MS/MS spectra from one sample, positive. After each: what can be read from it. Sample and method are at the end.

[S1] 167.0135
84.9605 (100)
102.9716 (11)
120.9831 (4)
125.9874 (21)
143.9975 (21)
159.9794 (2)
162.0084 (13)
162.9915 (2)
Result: Reads as inorganic or metal-containing ion. Retention time: 13.8 min.

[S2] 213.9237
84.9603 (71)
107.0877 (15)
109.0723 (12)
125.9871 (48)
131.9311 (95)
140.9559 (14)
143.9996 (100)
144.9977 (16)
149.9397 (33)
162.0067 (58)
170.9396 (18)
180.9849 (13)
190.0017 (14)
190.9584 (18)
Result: Reads as inorganic or metal-containing ion. Retention time: 13.8 min.

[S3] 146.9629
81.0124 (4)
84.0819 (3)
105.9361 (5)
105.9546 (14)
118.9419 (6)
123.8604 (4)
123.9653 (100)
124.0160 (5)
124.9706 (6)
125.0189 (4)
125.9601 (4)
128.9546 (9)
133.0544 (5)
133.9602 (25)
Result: Reads as inorganic or metal-containing ion. Retention time: 13.8 min.

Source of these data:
Mass spectrometer: maXis 4G
Study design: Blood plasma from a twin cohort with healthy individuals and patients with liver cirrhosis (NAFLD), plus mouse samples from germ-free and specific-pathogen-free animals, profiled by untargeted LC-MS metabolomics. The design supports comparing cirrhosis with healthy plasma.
Run details: run type: blank
Data set: Nobel twin study blood plasma
Accession: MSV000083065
